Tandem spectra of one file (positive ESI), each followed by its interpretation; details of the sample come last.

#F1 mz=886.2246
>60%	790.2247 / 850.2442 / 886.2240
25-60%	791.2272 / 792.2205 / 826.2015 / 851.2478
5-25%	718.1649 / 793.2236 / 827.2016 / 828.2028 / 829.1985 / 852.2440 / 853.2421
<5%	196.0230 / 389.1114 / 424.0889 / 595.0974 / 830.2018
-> Neutral losses: HCl to 850.2442, C2H4O2 to 826.2015. tR 2.0 min.

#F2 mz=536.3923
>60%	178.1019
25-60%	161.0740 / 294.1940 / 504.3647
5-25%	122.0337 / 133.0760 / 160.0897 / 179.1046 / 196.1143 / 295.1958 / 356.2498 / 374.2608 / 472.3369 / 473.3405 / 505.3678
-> Neutral losses: CH4O to 504.3647. Small ions: 133.0760 C8H9N2+. tR 4.1 min.

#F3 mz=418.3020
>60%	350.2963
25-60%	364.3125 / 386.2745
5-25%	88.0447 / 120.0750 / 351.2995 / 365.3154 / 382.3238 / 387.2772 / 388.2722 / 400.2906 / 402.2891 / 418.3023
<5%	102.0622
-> Neutral losses: H2O to 400.2906, CH4O to 386.2745. tR 4.3 min.

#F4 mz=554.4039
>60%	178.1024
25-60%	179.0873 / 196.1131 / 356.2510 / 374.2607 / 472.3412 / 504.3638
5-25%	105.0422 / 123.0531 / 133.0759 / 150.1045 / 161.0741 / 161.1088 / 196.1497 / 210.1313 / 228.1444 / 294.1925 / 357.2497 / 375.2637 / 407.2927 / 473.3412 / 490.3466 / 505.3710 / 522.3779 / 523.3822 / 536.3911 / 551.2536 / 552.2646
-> Neutral losses: CH4O to 522.3779. Small ions: 133.0759 C8H9N2+. tR 3.6 min.

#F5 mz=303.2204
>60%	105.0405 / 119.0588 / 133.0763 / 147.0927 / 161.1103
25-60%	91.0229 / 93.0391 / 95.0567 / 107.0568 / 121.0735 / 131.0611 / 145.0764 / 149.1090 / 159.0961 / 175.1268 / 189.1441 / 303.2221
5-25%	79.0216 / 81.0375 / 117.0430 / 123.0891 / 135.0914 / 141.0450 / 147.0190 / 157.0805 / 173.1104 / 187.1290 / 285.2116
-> Unknown. tR 3.9 min.

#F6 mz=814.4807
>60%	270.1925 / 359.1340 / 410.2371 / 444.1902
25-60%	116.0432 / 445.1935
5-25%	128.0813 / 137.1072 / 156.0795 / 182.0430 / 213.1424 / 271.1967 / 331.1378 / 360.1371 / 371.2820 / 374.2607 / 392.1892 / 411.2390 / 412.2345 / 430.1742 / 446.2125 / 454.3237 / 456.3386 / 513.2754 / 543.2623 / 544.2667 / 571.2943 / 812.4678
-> Small ions: 137.1072 C8H13N2+, 128.0813 C5H10N3O+. tR 2.9 min.

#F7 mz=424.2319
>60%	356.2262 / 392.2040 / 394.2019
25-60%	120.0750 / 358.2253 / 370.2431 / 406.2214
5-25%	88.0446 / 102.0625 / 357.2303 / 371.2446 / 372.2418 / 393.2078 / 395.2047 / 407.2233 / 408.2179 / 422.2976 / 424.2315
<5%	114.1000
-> Neutral losses: H2O to 406.2214, CH4O to 392.2040. tR 3.7 min.

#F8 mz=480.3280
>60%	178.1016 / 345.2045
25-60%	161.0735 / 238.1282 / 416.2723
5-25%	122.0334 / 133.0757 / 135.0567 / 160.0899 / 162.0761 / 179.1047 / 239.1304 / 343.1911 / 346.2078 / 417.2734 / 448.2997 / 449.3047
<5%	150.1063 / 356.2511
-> Neutral losses: CH4O to 448.2997. Small ions: 133.0757 C8H9N2+. tR 2.2 min.

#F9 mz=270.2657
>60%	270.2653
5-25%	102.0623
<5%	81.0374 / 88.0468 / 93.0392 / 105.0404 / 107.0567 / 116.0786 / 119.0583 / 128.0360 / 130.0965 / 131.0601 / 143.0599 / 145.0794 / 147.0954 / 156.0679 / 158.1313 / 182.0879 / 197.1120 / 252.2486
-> Unknown. tR 4.4 min.

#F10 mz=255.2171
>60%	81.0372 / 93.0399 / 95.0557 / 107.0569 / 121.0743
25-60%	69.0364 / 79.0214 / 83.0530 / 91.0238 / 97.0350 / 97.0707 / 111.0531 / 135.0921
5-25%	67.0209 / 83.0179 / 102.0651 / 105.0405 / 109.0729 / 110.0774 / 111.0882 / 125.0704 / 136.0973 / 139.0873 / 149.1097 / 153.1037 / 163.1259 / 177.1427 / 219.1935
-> Unknown. tR 4.1 min.

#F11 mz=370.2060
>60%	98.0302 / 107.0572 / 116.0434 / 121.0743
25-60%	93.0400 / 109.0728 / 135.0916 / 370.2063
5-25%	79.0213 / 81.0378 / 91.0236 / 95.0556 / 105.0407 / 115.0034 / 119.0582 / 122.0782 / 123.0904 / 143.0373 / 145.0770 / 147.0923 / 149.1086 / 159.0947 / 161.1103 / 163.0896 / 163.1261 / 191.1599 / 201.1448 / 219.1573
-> Small ions: 147.0923 C9H11N2+, 135.0916 C8H11N2+. tR 2.9 min.

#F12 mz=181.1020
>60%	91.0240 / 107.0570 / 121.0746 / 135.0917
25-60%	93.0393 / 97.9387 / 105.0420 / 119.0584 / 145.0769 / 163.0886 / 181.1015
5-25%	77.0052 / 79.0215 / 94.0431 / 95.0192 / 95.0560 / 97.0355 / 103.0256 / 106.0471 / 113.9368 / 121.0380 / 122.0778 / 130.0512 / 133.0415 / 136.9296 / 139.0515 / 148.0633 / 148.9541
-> Unassigned. tR 0.5 min.

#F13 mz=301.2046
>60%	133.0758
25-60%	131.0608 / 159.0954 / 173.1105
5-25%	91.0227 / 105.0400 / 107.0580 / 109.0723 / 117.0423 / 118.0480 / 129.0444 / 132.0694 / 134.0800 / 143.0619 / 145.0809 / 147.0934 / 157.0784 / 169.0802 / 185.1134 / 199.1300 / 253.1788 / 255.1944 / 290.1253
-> Small ions: 131.0608 C8H7N2+. tR 3.2 min.

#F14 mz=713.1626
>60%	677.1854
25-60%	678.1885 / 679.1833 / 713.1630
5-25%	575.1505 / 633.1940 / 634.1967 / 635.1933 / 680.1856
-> Neutral losses: HCl to 677.1854, HPO3 to 633.1940. tR 1.5 min.

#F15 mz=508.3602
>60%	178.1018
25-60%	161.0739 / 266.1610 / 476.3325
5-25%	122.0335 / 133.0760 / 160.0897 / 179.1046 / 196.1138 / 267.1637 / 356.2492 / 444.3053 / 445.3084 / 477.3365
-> Neutral losses: CH4O to 476.3325. Small ions: 133.0760 C8H9N2+. tR 3.3 min.

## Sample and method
Sample origin: Moorena bouillonii
Acquired on: impact HD
Material: cyanobacterial biomass
Setting: Guam
Latitude and longitude as deposited: 13.45 N, 144.66 E
Shrimp association: shrimp
Extract: dichloromethane-methanol (2:1)
Dataset: Moorena bouillonii extracts
Accession: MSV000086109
